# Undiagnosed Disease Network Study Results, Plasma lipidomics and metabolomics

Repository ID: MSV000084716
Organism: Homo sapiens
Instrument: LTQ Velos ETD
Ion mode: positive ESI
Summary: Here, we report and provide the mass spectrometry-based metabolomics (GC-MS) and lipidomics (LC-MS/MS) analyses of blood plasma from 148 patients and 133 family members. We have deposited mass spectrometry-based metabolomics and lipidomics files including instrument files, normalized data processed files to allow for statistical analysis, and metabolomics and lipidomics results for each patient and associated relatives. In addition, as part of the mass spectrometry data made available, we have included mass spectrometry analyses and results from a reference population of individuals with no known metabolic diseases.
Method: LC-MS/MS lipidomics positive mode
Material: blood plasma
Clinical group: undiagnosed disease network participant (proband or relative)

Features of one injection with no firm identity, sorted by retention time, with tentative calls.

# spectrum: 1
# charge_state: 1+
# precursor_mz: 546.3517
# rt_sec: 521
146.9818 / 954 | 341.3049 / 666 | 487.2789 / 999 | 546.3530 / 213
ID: Likely the lipid LPC 18:0 (C26H54NO7P, [M+Na]+).
Peak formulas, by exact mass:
546.3530 = precursor
487.2789 = C23H45NaO7P+
341.3049 = C21H41O3+
146.9818 = C2H5NaO4P+

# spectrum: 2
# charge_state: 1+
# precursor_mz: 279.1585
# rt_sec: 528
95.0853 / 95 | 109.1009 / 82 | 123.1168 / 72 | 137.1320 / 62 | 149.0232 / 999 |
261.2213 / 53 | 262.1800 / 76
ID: Likely formula C16H22O4 ([M+H]+, ion C16H23O4+). Class: Benzene and substituted derivatives.
Chance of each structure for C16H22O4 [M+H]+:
Dibutyl phthalate, CCCCOC(=O)c1ccccc1C(=O)OCCCC (0.26)
Diisobutyl phthalate, CC(C)COC(=O)c1ccccc1C(=O)OCC(C)C (0.09)
Octyl hydrogen phthalate, CCCCCCCCOC(=O)c1ccccc1C(=O)O (0.06)
MEHP, CCCCC(CC)COC(=O)c1ccccc1C(=O)O (0.05)
di-sec-butyl phthalate, CCC(C)OC(=O)c1ccccc1C(=O)OC(C)CC (0.04)
something else (0.50)
Peak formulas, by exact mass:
149.0232 = C8H5O3+
137.1320 = C10H17+
123.1168 = C9H15+
109.1009 = C8H13+
95.0853 = C7H11+

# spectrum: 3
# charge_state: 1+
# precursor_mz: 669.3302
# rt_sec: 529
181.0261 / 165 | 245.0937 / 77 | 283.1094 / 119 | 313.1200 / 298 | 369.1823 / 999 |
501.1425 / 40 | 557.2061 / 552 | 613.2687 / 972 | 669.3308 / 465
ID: Mass differences fit C4H8 to 613.2687. Formula candidates: C41H46N2NaO5+ 0.10. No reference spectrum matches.

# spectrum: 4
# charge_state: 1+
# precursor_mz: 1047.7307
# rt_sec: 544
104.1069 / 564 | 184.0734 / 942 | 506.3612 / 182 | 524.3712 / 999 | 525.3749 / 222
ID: Ion formula C52H109N2O14P2+; adduct and structure open. Class: Glycerophospholipids.
Peak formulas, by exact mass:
184.0734 = C5H15NO4P+
104.1069 = C5H14NO+

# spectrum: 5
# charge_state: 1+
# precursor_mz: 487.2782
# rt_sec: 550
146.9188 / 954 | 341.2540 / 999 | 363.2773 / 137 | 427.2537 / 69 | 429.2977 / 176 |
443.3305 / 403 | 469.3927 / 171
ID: Tentative composition C23H45NaO7P+. This scan alone may not settle the call.

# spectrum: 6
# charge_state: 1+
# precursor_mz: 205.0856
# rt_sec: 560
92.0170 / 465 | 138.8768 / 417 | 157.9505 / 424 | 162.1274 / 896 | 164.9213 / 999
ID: Tentative composition C12H13O3+. This scan alone may not settle the call.

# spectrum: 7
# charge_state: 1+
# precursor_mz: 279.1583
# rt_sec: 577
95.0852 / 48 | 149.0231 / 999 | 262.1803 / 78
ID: [M+H]+ of C16H22O4; a weak lead is Dibutyl phthalate, CCCCOC(=O)c1ccccc1C(=O)OCCCC or something close to it. Class: Benzene and substituted derivatives.
Chance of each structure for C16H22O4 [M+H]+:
Dibutyl phthalate, CCCCOC(=O)c1ccccc1C(=O)OCCCC (0.51)
Diisobutyl phthalate, CC(C)COC(=O)c1ccccc1C(=O)OCC(C)C (0.07)
MEHP, CCCCC(CC)COC(=O)c1ccccc1C(=O)O (0.05)
something else (0.37)
Peak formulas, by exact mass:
149.0231 = C8H5O3+
95.0852 = C7H11+

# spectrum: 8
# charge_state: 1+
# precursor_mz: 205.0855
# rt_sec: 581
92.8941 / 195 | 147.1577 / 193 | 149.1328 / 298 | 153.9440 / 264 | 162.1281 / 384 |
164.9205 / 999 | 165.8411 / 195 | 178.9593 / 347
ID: Tentative composition C12H13O3+. This scan alone may not settle the call.

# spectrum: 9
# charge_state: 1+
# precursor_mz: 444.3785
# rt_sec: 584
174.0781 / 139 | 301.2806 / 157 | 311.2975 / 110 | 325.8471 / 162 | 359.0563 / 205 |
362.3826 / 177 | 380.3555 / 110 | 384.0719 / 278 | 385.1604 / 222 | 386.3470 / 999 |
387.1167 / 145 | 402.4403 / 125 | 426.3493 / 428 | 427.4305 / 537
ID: Reads as siloxane background ion. This scan alone may not settle the call.

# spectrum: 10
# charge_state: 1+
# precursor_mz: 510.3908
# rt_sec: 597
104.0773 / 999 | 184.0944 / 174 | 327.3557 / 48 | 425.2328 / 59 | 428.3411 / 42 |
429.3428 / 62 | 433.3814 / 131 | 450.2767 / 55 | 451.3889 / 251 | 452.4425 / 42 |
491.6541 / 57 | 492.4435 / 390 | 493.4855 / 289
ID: Tentative composition C26H57NO6P+. This scan alone may not settle the call. Some main peaks are unassigned, so the spectrum may be mixed.

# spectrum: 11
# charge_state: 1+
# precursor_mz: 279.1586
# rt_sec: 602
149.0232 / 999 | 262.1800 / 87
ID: Likely formula C16H22O4 ([M+H]+, ion C16H23O4+). Class: Benzene and substituted derivatives.
Chance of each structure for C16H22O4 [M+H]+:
Dibutyl phthalate, CCCCOC(=O)c1ccccc1C(=O)OCCCC (0.30)
Diisobutyl phthalate, CC(C)COC(=O)c1ccccc1C(=O)OCC(C)C (0.11)
MEHP, CCCCC(CC)COC(=O)c1ccccc1C(=O)O (0.07)
Octyl hydrogen phthalate, CCCCCCCCOC(=O)c1ccccc1C(=O)O (0.05)
something else (0.47)
Peak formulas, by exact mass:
149.0232 = C8H5O3+

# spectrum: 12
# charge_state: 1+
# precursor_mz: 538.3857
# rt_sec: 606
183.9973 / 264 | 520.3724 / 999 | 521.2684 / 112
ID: Tentative composition C27H57NO7P+. This scan alone may not settle the call.

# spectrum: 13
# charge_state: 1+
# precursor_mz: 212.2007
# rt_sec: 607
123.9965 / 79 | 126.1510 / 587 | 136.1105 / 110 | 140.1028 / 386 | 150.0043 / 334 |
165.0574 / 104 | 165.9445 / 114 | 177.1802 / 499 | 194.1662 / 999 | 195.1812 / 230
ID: Tentative composition C13H26NO+. This scan alone may not settle the call. Some main peaks are unassigned, so the spectrum may be mixed.

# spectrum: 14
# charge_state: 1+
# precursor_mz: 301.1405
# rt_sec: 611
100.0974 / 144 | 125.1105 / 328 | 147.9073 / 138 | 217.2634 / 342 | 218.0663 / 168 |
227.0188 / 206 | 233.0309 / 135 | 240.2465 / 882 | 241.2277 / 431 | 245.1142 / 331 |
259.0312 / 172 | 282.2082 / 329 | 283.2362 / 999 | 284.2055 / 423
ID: Tentative composition C16H22NaO4+. This scan alone may not settle the call. Some main peaks are unassigned, so the spectrum may be mixed.

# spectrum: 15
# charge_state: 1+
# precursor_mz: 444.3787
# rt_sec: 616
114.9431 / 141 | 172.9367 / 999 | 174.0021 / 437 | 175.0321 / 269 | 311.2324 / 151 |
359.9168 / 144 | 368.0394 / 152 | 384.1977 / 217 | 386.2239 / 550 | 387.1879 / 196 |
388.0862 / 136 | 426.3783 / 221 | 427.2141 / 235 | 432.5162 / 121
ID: Reads as siloxane background ion. This scan alone may not settle the call.

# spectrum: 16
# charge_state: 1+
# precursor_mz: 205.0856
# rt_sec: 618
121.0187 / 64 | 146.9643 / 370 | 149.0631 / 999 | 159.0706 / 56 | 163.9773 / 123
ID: Tentative composition C12H13O3+. This scan alone may not settle the call. Some main peaks are unassigned, so the spectrum may be mixed.

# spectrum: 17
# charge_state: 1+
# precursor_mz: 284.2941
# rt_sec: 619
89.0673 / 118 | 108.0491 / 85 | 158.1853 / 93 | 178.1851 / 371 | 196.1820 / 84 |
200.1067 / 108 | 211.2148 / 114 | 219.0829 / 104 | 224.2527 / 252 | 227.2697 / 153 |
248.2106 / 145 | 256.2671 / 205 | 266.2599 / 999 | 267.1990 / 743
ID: Tentative composition C18H38NO+.

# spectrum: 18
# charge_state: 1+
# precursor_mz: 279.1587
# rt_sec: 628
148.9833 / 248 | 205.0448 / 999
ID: Ion formula C16H23O4+; adduct and structure open. This scan alone may not settle the call. Some main peaks are unassigned, so the spectrum may be mixed.

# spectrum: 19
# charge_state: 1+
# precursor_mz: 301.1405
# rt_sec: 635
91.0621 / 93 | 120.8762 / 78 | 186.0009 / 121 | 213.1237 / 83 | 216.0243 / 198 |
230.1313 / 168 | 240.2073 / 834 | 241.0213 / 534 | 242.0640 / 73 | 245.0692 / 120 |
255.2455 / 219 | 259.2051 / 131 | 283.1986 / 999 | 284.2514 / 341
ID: Ion formula C16H22NaO4+; adduct and structure open. Another ion of the same compound would help confirm this. Some main peaks are unassigned, so the spectrum may be mixed.

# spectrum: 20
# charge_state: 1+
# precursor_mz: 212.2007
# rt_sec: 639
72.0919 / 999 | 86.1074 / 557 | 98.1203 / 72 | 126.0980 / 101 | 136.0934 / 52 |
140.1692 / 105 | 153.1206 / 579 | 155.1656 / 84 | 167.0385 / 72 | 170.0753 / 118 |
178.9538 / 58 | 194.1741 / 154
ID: Tentative composition C13H26NO+. This scan alone may not settle the call. Some main peaks are unassigned, so the spectrum may be mixed.

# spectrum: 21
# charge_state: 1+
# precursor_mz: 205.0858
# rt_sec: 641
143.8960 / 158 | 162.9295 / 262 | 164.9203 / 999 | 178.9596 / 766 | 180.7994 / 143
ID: Reads as inorganic or metal-containing ion. This scan alone may not settle the call.

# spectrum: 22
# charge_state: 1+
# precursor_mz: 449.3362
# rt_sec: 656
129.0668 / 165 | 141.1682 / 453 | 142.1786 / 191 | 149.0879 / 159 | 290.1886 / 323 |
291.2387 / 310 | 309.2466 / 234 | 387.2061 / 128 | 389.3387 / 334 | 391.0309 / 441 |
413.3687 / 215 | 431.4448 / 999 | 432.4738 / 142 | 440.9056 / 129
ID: Tentative composition C26H45N2O4+. This scan alone may not settle the call. Some main peaks are unassigned, so the spectrum may be mixed.

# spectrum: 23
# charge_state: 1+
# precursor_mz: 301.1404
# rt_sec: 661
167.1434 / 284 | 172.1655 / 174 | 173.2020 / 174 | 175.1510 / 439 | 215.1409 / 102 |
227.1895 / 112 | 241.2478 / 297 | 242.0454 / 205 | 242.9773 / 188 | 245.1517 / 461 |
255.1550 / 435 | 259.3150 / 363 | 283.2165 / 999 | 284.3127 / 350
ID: Mass differences fit C3H2O3 to 215.1409. Low-mass fragments fit 167.1434 C11H19O+. Formula: undetermined. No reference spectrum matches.

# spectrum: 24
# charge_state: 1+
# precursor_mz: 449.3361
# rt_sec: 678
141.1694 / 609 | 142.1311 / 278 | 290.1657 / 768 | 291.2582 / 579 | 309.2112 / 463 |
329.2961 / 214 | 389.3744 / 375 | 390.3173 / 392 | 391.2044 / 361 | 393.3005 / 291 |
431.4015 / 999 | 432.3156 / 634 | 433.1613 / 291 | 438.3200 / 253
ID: Tentative composition C26H45N2O4+. Some main peaks are unassigned, so the spectrum may be mixed.

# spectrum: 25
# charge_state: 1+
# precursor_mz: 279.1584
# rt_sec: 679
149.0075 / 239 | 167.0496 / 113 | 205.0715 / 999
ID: Ion formula C16H23O4+; adduct and structure open. This scan alone may not settle the call. Some main peaks are unassigned, so the spectrum may be mixed.

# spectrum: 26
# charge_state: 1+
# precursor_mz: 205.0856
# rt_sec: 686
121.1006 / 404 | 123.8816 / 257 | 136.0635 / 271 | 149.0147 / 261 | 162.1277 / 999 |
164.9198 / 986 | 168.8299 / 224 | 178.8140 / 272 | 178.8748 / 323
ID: Tentative composition C12H13O3+. This scan alone may not settle the call.

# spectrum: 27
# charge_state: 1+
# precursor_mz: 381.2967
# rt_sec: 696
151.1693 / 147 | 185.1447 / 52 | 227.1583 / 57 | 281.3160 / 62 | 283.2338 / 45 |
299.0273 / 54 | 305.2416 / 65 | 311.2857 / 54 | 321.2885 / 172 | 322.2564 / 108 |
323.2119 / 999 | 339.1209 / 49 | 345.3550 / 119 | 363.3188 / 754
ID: Tentative composition C21H42NaO4+. This scan alone may not settle the call.

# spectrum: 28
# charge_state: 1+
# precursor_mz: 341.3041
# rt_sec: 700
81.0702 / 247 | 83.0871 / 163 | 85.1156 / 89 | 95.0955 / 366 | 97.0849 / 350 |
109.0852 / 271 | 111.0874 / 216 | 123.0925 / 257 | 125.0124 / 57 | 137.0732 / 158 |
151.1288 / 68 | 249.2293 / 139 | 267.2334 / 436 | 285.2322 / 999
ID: Ion formula C21H41O3+; adduct and structure open. This scan alone may not settle the call. Some main peaks are unassigned, so the spectrum may be mixed.

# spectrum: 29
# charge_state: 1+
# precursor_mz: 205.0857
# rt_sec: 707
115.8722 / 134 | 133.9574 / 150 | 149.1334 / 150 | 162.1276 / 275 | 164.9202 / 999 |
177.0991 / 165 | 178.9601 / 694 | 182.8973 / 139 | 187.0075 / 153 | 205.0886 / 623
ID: Reads as inorganic or metal-containing ion. This scan alone may not settle the call.
